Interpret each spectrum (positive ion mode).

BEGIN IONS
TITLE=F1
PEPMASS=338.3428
83.0818 2
95.0823 2
97.0972 4
109.0987 2
114.0896 3 C6H12NO+
128.1060 3 C7H14NO+
135.1143 3
142.1218 3 C8H16NO+
163.1463 2 C12H19+
170.1520 3 C10H20NO+
303.3059 8 C22H39+ (loss of H2O + NH3)
321.3160 18 C22H41O+ (loss of NH3)
322.3183 4
338.3428 100 C22H44NO+ (precursor)
END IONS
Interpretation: Likely the lipid FA 22:1 amide (C22H43NO, [M+H]+). Elutes at 5.9 min.

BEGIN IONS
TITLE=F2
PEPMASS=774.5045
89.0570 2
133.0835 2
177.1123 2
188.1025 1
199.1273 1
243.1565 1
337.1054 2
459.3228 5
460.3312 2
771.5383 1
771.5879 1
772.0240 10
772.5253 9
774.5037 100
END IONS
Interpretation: Unassigned. Elutes at 5.7 min.

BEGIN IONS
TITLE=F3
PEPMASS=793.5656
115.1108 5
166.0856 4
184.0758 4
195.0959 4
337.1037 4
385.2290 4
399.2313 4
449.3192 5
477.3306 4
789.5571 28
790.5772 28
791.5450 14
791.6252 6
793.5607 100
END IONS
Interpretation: The ion is C40H82NaO13+. Another ion of the same compound would help confirm this. Elutes at 5.6 min.

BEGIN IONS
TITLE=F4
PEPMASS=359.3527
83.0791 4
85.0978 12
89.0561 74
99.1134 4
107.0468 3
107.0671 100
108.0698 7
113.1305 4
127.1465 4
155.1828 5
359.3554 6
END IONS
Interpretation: The ion is C22H47O3+. This scan alone may not settle the call. Some main peaks are unassigned, so the spectrum may be mixed. Elutes at 6.1 min.

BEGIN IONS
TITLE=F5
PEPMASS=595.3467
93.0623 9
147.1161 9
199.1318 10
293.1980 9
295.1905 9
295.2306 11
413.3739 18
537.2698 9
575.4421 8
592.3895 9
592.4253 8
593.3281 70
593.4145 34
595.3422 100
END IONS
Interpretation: Tentative composition C30H52NaO10+. Another ion of the same compound would help confirm this. Elutes at 5.6 min.

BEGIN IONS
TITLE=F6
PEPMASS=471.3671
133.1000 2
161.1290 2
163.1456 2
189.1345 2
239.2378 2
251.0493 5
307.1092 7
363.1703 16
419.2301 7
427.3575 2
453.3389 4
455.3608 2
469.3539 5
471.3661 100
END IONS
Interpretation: The ion is C25H52NaO6+. Another ion of the same compound would help confirm this. Elutes at 5.5 min.

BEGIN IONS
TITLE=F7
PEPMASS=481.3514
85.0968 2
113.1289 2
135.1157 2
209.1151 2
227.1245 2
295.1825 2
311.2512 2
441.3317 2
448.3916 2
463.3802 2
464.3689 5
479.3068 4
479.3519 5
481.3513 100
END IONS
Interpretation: No confident match or formula. Elutes at 5.5 min.

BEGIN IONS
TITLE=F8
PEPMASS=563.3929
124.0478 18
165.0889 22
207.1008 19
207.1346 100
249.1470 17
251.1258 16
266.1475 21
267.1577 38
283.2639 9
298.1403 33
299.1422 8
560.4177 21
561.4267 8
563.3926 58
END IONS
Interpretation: Formula candidates: C33H55O7+, score 0.39. Elutes at 5.5 min.

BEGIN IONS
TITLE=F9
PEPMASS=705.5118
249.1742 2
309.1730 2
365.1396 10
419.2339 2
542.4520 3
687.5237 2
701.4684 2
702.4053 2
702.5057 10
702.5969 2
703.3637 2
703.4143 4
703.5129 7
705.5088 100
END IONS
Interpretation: Tentative composition C36H74NaO11+. Another ion of the same compound would help confirm this. Elutes at 5.6 min.

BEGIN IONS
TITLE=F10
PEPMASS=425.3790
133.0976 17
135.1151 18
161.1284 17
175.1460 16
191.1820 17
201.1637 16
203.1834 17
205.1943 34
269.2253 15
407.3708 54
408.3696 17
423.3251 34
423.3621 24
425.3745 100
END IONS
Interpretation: The ion is C30H49O+. Elutes at 5.6 min.

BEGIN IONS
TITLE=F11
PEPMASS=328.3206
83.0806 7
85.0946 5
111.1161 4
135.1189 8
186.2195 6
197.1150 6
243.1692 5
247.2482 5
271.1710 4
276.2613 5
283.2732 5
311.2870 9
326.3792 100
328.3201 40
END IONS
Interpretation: Tentative composition C20H42NO2+. Some main peaks are unassigned, so the spectrum may be mixed. Elutes at 5.6 min.

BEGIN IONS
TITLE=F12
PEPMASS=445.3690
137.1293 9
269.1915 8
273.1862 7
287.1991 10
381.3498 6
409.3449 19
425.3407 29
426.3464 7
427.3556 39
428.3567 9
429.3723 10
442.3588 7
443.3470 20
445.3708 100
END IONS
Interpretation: Precursor loses H2O to 427.3556, 2 H2O to 409.3449, CH2O2 + H2O to 381.3498. Formula candidates: C29H49O3+, score 0.89. Assuming C29H49O3+: main product ions: 427.3556 C29H47O2+, 409.3449 C29H45O+, 381.3498 C28H45+, 287.1991 C19H27O2+, 273.1862 C18H25O2+. Elutes at 5.7 min.

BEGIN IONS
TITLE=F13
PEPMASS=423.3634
109.0983 10
121.0976 9
191.1776 7 C14H23+
201.1630 8 C15H21+
203.1793 8 C15H23+
205.1580 8 C14H21O+
205.1941 10 C15H25+
217.1942 16 C16H25+
219.1741 26 C15H23O+
259.2061 9 C18H27O+
327.2691 64 C23H35O+ (loss of C7H12)
328.2714 12
339.2708 16
423.3632 100 C30H47O+ (precursor)
END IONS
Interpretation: C30H47O+; most likely C30H46O as [M+H]+. No structure assigned. Elutes at 6.0 min.

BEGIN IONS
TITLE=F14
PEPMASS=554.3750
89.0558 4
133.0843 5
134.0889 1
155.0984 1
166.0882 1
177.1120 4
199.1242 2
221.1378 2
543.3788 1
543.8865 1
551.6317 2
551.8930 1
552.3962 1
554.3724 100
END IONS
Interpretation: Not annotated. Elutes at 5.9 min.

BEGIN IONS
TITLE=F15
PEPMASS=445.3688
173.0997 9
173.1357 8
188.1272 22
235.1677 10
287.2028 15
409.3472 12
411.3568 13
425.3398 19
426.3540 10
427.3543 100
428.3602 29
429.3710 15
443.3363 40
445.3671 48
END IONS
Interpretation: Tentative composition C29H49O3+. Elutes at 5.4 min.

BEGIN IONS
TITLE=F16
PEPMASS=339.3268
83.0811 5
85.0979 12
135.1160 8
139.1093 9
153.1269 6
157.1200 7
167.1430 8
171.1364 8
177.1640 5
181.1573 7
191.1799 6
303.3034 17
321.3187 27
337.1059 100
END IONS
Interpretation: Tentative composition C22H43O2+. Some main peaks are unassigned, so the spectrum may be mixed. Elutes at 5.4 min.

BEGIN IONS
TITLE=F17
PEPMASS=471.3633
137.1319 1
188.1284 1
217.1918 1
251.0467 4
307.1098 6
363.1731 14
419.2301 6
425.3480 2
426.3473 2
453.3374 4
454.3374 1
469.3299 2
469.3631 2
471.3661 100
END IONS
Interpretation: The ion is C25H52NaO6+. Another ion of the same compound would help confirm this. Elutes at 5.5 min.

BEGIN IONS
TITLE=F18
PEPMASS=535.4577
85.0969 10
89.0561 73
133.0837 84
177.1113 47
195.1228 7 C8H19O5+
239.1478 9 C10H23O6+
253.2903 9
282.2795 12
283.1745 50 C12H27O7+
284.1790 7
299.3082 9
341.3423 20 C22H45O2+
385.3669 9 C24H49O3+
535.4576 100 C30H63O7+ (precursor)
END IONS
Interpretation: C30H63O7+; most likely C30H62O7 as [M+H]+. No structure assigned. Elutes at 6.1 min.
Ranked candidates for C30H62O7 [M+H]+: CCCCCCCCCCCCCCCCCCOCCOCCOCCOCCOCCOCCO, p=43% | not listed, p=57%

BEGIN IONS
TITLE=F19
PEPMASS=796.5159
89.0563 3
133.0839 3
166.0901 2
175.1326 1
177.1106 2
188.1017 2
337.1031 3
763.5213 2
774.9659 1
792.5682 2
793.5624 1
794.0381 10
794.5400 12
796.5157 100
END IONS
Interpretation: Tentative composition C45H76NNaO7P+. Another ion of the same compound would help confirm this. Elutes at 5.7 min.

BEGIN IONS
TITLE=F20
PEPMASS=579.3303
180.9890 43 C4H6O6P+
235.0000 24
237.0522 19
244.9850 14 C8H6O7P+
262.9958 100
293.1157 18
319.0585 33
375.1221 23
393.1305 21 C16H26O9P+
449.1943 77 C20H34O9P+
450.1969 13
505.2569 46 C24H42O9P+ (loss of C4H10O)
523.2665 30 C24H44O10P+ (loss of C4H8)
579.3299 82 C28H52O10P+ (precursor)
END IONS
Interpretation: Tentative composition C28H52O10P+. Elutes at 5.3 min.

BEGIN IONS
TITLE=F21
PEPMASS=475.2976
195.0992 8
251.0470 18
283.2667 3
307.1078 40 C16H20O4P+
308.1101 4
363.1720 100 C20H28O4P+
364.1751 16
419.2339 58 C24H36O4P+ (loss of C4H8)
420.2364 15
455.3531 7
472.3669 42
473.3693 14
475.3014 26
END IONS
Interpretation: [M+H]+ of C28H43O4P; best candidate, uncertain: bis(2,4-ditert-butylphenyl) hydrogen phosphate, CC(C)(C)c1ccc(OP(=O)(O)Oc2ccc(C(C)(C)C)cc2C(C)(C)C)c(C(C)(C)C)c1. Elutes at 5.5 min.
Ranked candidates for C28H43O4P [M+H]+: bis(2,4-ditert-butylphenyl) hydrogen phosphate, CC(C)(C)c1ccc(OP(=O)(O)Oc2ccc(C(C)(C)C)cc2C(C)(C)C)c(C(C)(C)C)c1, p=58% | bis(3,5-ditert-butylphenyl) hydrogen phosphate, CC(C)(C)c1cc(OP(=O)(O)Oc2cc(C(C)(C)C)cc(C(C)(C)C)c2)cc(C(C)(C)C)c1, p=4% | not listed, p=38%

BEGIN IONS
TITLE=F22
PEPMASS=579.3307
180.9888 40 C4H6O6P+
235.0011 19
237.0540 20 C15H9O3+
262.9954 94
293.1155 14
319.0584 35
375.1216 24
393.1322 20 C16H26O9P+
449.1947 84 C20H34O9P+
450.1978 19
505.2571 58 C24H42O9P+ (loss of C4H10O)
506.2610 18
523.2675 35 C24H44O10P+ (loss of C4H8)
579.3311 100 C28H52O10P+ (precursor)
END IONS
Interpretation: Tentative composition C28H52O10P+. Elutes at 5.3 min.

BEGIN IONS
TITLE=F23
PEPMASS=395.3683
81.0659 4
111.1133 3
131.0842 3 C10H11+
133.0990 7 C10H13+
145.0995 14 C11H13+
147.1151 7 C11H15+
159.1151 15 C12H15+
161.1301 4 C12H17+
173.1315 5 C13H17+
199.1472 4 C15H19+
213.1646 4 C16H21+
241.1963 3 C18H25+
255.2109 3 C19H27+
395.3680 100 C29H47+ (precursor)
END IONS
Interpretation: Tentative composition C29H47+. Elutes at 6.0 min.
Ranked candidates: Ikshusterol, CCC(CCC(C)C1CCC2C3C(O)C=C4CC(O)CCC4(C)C3CCC12C)C(C)C as [M+H-2H2O]+, p=19% | Stigmast-4-ene-3,6-diol, CCC(CCC(C)C1CCC2C3CC(O)C4=CC(O)CCC4(C)C3CCC12C)C(C)C as [M+H-2H2O]+, p=4% | CCC(CCC(C)C1CCC2C3C=CC4=CC=CCC4(C)C3CCC12C)C(C)C as [M+H]+, p=4% | not listed, p=73%

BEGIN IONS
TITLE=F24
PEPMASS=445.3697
123.0782 11 C8H11O+
169.0850 29 C9H13O3+
241.1960 10 C18H25+
275.2710 10 C20H35+
287.2041 11
339.3067 9
409.3443 45 C29H45O+ (loss of 2 H2O)
411.3667 13
425.3471 13
427.3567 61 C29H47O2+ (loss of H2O)
428.3652 20
429.3766 10
443.3327 29
445.3677 100 C29H49O3+ (precursor)
END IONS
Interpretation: Tentative composition C29H49O3+. Elutes at 5.6 min.

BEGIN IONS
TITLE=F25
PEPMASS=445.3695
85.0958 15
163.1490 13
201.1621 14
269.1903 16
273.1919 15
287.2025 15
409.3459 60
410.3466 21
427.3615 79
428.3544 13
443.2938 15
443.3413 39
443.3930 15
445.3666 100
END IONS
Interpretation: The ion is C29H49O3+. This scan alone may not settle the call. Elutes at 5.6 min.

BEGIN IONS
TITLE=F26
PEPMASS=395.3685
81.0657 4
131.0842 3 C10H11+
133.0996 7 C10H13+
145.0995 13 C11H13+
147.1153 7 C11H15+
157.0998 3 C12H13+
159.1154 14 C12H15+
173.1307 5 C13H17+
199.1474 4 C15H19+
213.1651 5
241.1940 3 C18H25+
255.2108 4 C19H27+
275.2767 3
395.3684 100 C29H47+ (precursor)
END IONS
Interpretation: Tentative composition C29H47+. Elutes at 6.0 min.
Ranked candidates: Ikshusterol, CCC(CCC(C)C1CCC2C3C(O)C=C4CC(O)CCC4(C)C3CCC12C)C(C)C as [M+H-2H2O]+, p=19% | Stigmast-4-ene-3,6-diol, CCC(CCC(C)C1CCC2C3CC(O)C4=CC(O)CCC4(C)C3CCC12C)C(C)C as [M+H-2H2O]+, p=4% | CCC(CCC(C)C1CCC2C3C=CC4=CC=CCC4(C)C3CCC12C)C(C)C as [M+H]+, p=4% | not listed, p=73%

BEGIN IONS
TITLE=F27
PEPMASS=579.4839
85.0974 10
89.0559 63
113.1293 9
117.0882 6
133.0839 90
134.0872 6
177.1111 49
221.1375 12
253.2892 7 C18H37+
283.1762 6 C12H27O7+
327.2017 38 C14H31O8+
341.3422 14 C22H45O2+
385.3676 13 C24H49O3+
579.4824 100 C32H67O8+ (precursor)
END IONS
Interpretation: Tentatively CCCCCCCCCCCCCCCCCCOCCOCCOCCOCCOCCOCCOCCO or a related isomer (C32H66O8, [M+H]+). Class: Organooxygen compounds. Elutes at 6.0 min.
Ranked candidates for C32H66O8 [M+H]+: CCCCCCCCCCCCCCCCCCOCCOCCOCCOCCOCCOCCOCCO, p=40% | not listed, p=60%

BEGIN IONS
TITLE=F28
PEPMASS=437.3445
191.1772 7 C14H23+
201.1593 6
215.1816 14
233.1506 6 C15H21O2+
279.2352 7
311.2248 7
311.2723 100 C23H35+
312.2766 36
421.3715 15
434.3712 8
435.1817 8
435.2803 7
435.3257 7
437.3421 61 C30H45O2+ (precursor)
END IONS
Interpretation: Tentative composition C30H45O2+. This scan alone may not settle the call. Elutes at 5.6 min.

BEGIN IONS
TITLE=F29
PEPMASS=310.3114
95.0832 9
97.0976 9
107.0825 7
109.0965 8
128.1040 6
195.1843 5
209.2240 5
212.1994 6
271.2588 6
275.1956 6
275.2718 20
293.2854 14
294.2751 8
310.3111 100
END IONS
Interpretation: Tentative composition C20H40NO+. Elutes at 5.6 min.

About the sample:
Sample origin: Homo sapiens
MS platform: maXis
Study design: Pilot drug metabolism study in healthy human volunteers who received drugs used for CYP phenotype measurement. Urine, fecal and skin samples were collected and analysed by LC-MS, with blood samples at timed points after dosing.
Clinical group: healthy
Material: skin
Dataset: DrugMetabolism
MassIVE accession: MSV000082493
